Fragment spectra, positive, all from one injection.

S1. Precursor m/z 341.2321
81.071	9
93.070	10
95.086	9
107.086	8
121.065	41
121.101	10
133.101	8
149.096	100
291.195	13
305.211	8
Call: Ion C19H33O5+, likely [M+H]+ of C19H32O5; structure open. RT 586 s.
Annotated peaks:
- 149.096 C10H13O+ (loss of C9H20O4)
- 121.101 C9H13+
- 121.065 C8H9O+
- 107.086 C8H11+
- 95.086 C7H11+
- 93.070 C7H9+
- 81.071 C6H9+

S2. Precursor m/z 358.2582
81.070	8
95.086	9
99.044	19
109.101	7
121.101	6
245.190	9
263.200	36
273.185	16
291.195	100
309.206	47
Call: Ion C19H36NO5+, likely [M+NH4]+ of C19H32O5; structure open. RT 599 s.

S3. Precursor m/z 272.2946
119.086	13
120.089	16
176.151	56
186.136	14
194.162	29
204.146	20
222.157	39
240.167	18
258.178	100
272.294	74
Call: Formula: undetermined. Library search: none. RT 597 s.

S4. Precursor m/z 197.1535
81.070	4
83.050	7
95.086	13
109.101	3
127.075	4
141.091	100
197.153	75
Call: Ion C12H21O2+, likely [M+H]+ of C12H20O2; structure open. RT 592 s.
Annotated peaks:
- 197.153 C12H21O2+ (precursor)
- 141.091 C8H13O2+ (loss of C4H8)
- 127.075 C7H11O2+ (loss of C5H10)
- 95.086 C7H11+ (loss of C5H10O2)
- 83.050 C5H7O+ (loss of C7H14O)
- 81.070 C6H9+ (loss of C6H12O2)

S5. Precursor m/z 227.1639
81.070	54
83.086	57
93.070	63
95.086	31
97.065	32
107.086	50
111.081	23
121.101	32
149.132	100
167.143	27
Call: Ion C13H23O3+, likely [M+H]+ of C13H22O3; structure open. RT 626 s.
Annotated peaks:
- 167.143 C11H19O+ (loss of C2H4O2)
- 149.132 C11H17+ (loss of C2H6O3)
- 121.101 C9H13+ (loss of C4H10O3)
- 111.081 C7H11O+ (loss of C6H12O2)
- 107.086 C8H11+ (loss of C5H12O3)
- 97.065 C6H9O+ (loss of C7H14O2)
- 95.086 C7H11+ (loss of C6H12O3)
- 93.070 C7H9+ (loss of C6H14O3)
- 83.086 C6H11+ (loss of C7H12O3)
- 81.070 C6H9+ (loss of C7H14O3)

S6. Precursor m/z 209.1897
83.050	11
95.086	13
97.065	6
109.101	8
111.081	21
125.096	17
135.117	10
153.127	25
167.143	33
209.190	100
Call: The ion is C14H25O+. RT 625 s.
Annotated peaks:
- 209.190 C14H25O+ (precursor)
- 167.143 C11H19O+ (loss of C3H6)
- 153.127 C10H17O+ (loss of C4H8)
- 135.117 C10H15+ (loss of C4H10O)
- 125.096 C8H13O+ (loss of C6H12)
- 111.081 C7H11O+ (loss of C7H14)
- 109.101 C8H13+ (loss of C6H12O)
- 97.065 C6H9O+ (loss of C8H16)
- 95.086 C7H11+ (loss of C7H14O)
- 83.050 C5H7O+ (loss of C9H18)
Possible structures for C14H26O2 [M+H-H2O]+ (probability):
- 2,4,7,9-Tetramethyl-5-decyne-4,7-diol, CC(C)CC(C)(O)C#CC(C)(O)CC(C)C (0.30)
- something else (0.70)

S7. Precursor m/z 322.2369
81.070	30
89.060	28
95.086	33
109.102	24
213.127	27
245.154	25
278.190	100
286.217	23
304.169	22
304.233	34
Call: The ion is C19H32NO3+. RT 622 s.
Annotated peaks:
- 286.217 C19H28NO+ (loss of 2 H2O)
- 245.154 C16H21O2+ (loss of C3H11NO)
- 109.102 C8H13+
- 95.086 C7H11+
- 81.070 C6H9+

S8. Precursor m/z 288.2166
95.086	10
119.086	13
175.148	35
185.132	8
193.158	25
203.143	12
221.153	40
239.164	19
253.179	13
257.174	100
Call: Ion C15H30NO4+, likely [M+NH4]+ of C15H26O4; structure open. RT 597 s.

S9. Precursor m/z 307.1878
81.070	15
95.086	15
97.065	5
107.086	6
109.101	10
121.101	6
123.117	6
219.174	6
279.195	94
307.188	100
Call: The ion is C16H28NaO4+. This ion alone may not settle the call. RT 607 s.

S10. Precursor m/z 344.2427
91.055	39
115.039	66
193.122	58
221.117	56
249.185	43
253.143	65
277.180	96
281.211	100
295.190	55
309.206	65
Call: Ion C18H34NO5+, likely [M+NH4]+ of C18H30O5; structure open. RT 591 s.

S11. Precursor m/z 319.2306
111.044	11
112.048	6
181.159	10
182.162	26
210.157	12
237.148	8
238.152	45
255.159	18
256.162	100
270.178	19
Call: Ion formula probably C16H32NO5+. The selected precursor is its M+1 isotope peak. RT 601 s.

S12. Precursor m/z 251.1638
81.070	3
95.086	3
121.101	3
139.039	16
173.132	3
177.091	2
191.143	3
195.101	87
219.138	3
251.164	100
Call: [M+H]+ of C15H22O3; a weak lead is 3,5-Di-Tert-Butyl-4-Hydroxybenzoic Acid, CC(C)(C)c1cc(C(=O)O)cc(C(C)(C)C)c1O or something close to it. Likely class: Benzene and substituted derivatives. RT 582 s.
Annotated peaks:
- 251.164 C15H23O3+ (precursor)
- 195.101 C11H15O3+ (loss of C4H8)
- 139.039 C7H7O3+ (loss of C8H16)
Possible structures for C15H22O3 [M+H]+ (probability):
- 3,5-Di-Tert-Butyl-4-Hydroxybenzoic Acid, CC(C)(C)c1cc(C(=O)O)cc(C(C)(C)C)c1O (0.28)
- something else (0.72)

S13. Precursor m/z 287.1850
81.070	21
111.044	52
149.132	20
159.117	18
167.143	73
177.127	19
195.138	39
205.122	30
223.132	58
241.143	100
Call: Ion C15H27O5+, likely [M+H]+ of C15H26O5; structure open. RT 580 s.
Annotated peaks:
- 205.122 C13H17O2+ (loss of C2H10O3)
- 195.138 C12H19O2+ (loss of C3H8O3)
- 177.127 C12H17O+ (loss of C3H10O4)
- 167.143 C11H19O+ (loss of C4H8O4)
- 159.117 C12H15+ (loss of C3H12O5)
- 149.132 C11H17+ (loss of C4H10O5)
- 111.044 C6H7O2+ (loss of C9H20O3)
- 81.070 C6H9+

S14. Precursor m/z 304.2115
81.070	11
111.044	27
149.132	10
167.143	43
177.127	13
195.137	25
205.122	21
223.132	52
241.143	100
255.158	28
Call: The ion is C15H30NO5+. This scan alone may not settle the call. RT 579 s.

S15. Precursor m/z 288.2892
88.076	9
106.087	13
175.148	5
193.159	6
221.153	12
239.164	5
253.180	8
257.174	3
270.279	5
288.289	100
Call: Ion formula probably C17H38NO2+. RT 583 s.

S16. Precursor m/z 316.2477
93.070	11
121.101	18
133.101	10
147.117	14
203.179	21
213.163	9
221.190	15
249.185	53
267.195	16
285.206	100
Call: Ion C17H34NO4+, likely [M+NH4]+ of C17H30O4; structure open. RT 628 s.

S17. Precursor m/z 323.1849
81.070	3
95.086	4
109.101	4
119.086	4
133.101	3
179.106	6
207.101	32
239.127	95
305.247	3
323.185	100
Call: Ion C18H27O5+, likely [M+H]+ of C18H26O5; structure open. RT 629 s.
Annotated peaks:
- 323.185 C18H27O5+ (precursor)
- 239.127 C13H19O4+ (loss of C5H8O)
- 207.101 C12H15O3+ (loss of C6H12O2)
- 179.106 C11H15O2+ (loss of C7H12O3)
- 119.086 C9H11+
- 95.086 C7H11+

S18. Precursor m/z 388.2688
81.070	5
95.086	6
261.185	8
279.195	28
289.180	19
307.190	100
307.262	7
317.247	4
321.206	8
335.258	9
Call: Ion C20H38NO6+, likely [M+NH4]+ of C20H34O6; structure open. RT 601 s.

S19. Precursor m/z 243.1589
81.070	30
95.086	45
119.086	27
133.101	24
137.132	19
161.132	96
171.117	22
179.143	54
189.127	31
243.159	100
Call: Ion C13H23O4+, likely [M+H]+ of C13H22O4; structure open. Likely class: Fatty Acyls. RT 575 s.
Annotated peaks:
- 243.159 C13H23O4+ (precursor)
- 189.127 C13H17O+ (loss of 3 H2O)
- 179.143 C12H19O+ (loss of CH2O2 + H2O)
- 171.117 C13H15+ (loss of H8O4)
- 161.132 C12H17+ (loss of CH6O4)
- 137.132 C10H17+ (loss of C3H6O4)
- 119.086 C9H11+ (loss of C4H12O4)
- 95.086 C7H11+ (loss of C6H12O4)
- 81.070 C6H9+ (loss of C7H14O4)

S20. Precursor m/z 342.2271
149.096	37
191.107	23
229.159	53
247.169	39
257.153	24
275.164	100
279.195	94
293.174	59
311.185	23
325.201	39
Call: Ion C18H32NO5+, likely [M+NH4]+ of C18H28O5; structure open. RT 600 s.

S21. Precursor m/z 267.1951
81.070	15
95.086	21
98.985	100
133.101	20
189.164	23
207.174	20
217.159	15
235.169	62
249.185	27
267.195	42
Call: The ion is C16H27O3+. RT 609 s.
Annotated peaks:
- 267.195 C16H27O3+ (precursor)
- 249.185 C16H25O2+ (loss of H2O)
- 235.169 C15H23O2+ (loss of CH4O)
- 217.159 C15H21O+ (loss of CH6O2)
- 207.174 C14H23O+ (loss of C2H4O2)
- 189.164 C14H21+ (loss of C2H6O3)
- 95.086 C7H11+ (loss of C9H16O3)
- 81.070 C6H9+ (loss of C10H18O3)

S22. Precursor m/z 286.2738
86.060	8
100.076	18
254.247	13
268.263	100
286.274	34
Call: Ion C17H36NO2+, likely [M+H]+ of C17H35NO2; structure open. RT 576 s.

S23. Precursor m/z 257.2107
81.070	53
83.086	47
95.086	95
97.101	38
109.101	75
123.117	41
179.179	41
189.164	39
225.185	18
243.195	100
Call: Ion C15H29O3+, likely [M+H]+ of C15H28O3; structure open. RT 628 s.
Annotated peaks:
- 189.164 C14H21+ (loss of CH8O3)
- 179.179 C13H23+ (loss of C2H6O3)
- 123.117 C9H15+ (loss of C6H14O3)
- 109.101 C8H13+ (loss of C7H16O3)
- 97.101 C7H13+ (loss of C8H16O3)
- 95.086 C7H11+ (loss of C8H18O3)
- 83.086 C6H11+ (loss of C9H18O3)
- 81.070 C6H9+ (loss of C9H20O3)
Possible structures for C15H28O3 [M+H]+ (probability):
- methyl 12-oxotetradecanoate, CCC(=O)CCCCCCCCCCC(=O)OC (0.15)
- something else (0.85)

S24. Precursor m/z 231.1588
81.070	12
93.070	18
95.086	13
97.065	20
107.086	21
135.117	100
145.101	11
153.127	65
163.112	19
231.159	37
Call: [M+H]+ of C12H22O4; a weak lead is 11-methoxy-11-oxoundecanoic acid, COC(=O)CCCCCCCCCC(=O)O or something close to it. RT 608 s.
Annotated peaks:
- 231.159 C12H23O4+ (precursor)
- 163.112 C11H15O+ (loss of CH8O3)
- 153.127 C10H17O+ (loss of C2H6O3)
- 145.101 C11H13+ (loss of CH10O4)
- 135.117 C10H15+ (loss of C2H8O4)
- 107.086 C8H11+ (loss of C4H12O4)
- 97.065 C6H9O+ (loss of C6H14O3)
- 95.086 C7H11+ (loss of C5H12O4)
- 93.070 C7H9+ (loss of C5H14O4)
- 81.070 C6H9+ (loss of C6H14O4)
Possible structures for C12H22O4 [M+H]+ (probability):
- 11-methoxy-11-oxoundecanoic acid, COC(=O)CCCCCCCCCC(=O)O (0.11)
- Dodecanedioic acid, O=C(O)CCCCCCCCCCC(=O)O (0.11)
- something else (0.78)

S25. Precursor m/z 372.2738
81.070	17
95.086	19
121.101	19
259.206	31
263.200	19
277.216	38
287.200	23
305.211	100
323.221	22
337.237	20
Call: Ion C20H38NO5+, likely [M+NH4]+ of C20H34O5; structure open. RT 602 s.

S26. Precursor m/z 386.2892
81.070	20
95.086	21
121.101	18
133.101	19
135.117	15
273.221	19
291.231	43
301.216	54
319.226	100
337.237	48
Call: Ion C21H40NO5+, likely [M+NH4]+ of C21H36O5; structure open. RT 618 s.

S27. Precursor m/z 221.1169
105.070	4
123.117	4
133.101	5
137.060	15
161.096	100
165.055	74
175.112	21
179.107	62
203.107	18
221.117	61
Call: Ion C13H17O3+, likely [M+H]+ of C13H16O3; structure open. RT 625 s.
Annotated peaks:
- 221.117 C13H17O3+ (precursor)
- 203.107 C13H15O2+ (loss of H2O)
- 179.107 C11H15O2+ (loss of C2H2O)
- 175.112 C12H15O+ (loss of CH2O2)
- 165.055 C9H9O3+ (loss of C4H8)
- 161.096 C11H13O+ (loss of C2H4O2)
- 137.060 C8H9O2+ (loss of C5H8O)
Possible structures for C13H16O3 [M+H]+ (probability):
- CC(=O)C=CC12OC1(C)C=CC(=O)C2(C)C (0.24)
- 7-tert-butyl-1-oxaspiro[4.5]deca-6,9-diene-2,8-dione, CC(C)(C)C1=CC2(C=CC1=O)CCC(=O)O2 (0.05)
- something else (0.71)

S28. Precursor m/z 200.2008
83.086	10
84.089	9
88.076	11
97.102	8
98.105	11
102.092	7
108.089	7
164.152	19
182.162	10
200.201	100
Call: Ion C12H26NO+, likely [M+H]+ of C12H25NO; structure open. RT 607 s.

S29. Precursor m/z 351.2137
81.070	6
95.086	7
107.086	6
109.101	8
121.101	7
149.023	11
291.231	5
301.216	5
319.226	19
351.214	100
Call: Ion C18H32NaO5+, likely [M+Na]+ of C18H32O5; structure open. This ion alone may not settle the call. RT 624 s.
Annotated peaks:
- 351.214 C18H32NaO5+ (precursor)
- 121.101 C9H13+
- 109.101 C8H13+
- 107.086 C8H11+
- 95.086 C7H11+
- 81.070 C6H9+

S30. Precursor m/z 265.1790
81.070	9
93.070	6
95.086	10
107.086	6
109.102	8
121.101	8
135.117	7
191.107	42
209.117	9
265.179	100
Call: Precursor loses C4H8 to 209.117. Small ions: 135.117 C10H15+, 121.101 C9H13+, 109.102 C8H13+, 107.086 C8H11+, 95.086 C7H11+, 93.070 C7H9+, 81.070 C6H9+. Formula: undetermined. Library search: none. RT 617 s.

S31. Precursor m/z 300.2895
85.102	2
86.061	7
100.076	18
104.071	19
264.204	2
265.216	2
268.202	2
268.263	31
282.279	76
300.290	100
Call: The ion is C18H38NO2+. RT 596 s.

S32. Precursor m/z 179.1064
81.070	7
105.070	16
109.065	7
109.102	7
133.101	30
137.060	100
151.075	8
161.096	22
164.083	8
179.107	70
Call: Ion C11H15O2+, likely [M+H]+ of C11H14O2; structure open. RT 620 s.
Annotated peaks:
- 179.107 C11H15O2+ (precursor)
- 161.096 C11H13O+ (loss of H2O)
- 151.075 C9H11O2+ (loss of C2H4)
- 137.060 C8H9O2+ (loss of C3H6)
- 109.102 C8H13+ (loss of C3H2O2)
- 109.065 C7H9O+ (loss of C4H6O)
- 105.070 C8H9+ (loss of C3H6O2)
- 81.070 C6H9+ (loss of C5H6O2)

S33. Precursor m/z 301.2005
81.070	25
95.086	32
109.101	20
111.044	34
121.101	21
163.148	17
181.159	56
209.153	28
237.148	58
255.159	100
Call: Ion C16H29O5+, likely [M+H]+ of C16H28O5; structure open. RT 602 s.
Annotated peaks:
- 209.153 C13H21O2+ (loss of C3H8O3)
- 181.159 C12H21O+ (loss of C4H8O4)
- 163.148 C12H19+ (loss of C4H10O5)
- 121.101 C9H13+ (loss of C7H16O5)
- 111.044 C6H7O2+ (loss of C10H22O3)
- 109.101 C8H13+ (loss of C8H16O5)
- 95.086 C7H11+
- 81.070 C6H9+

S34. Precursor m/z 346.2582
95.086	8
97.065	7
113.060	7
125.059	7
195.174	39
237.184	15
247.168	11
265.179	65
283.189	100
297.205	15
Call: Ion formula probably C18H36NO5+. This ion alone may not settle the call. RT 622 s.

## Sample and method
Source given for the study: environmental samples
MS platform: Q Exactive
Preparation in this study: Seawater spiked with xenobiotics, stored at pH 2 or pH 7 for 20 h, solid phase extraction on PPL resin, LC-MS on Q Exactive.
Material: seawater extracted on PPL resin
Dose: 0 ng
Treatment: xenobiotic mix spike
Storage ph: 2
Time: 20 h
Setting: coastal seawater pier
Project: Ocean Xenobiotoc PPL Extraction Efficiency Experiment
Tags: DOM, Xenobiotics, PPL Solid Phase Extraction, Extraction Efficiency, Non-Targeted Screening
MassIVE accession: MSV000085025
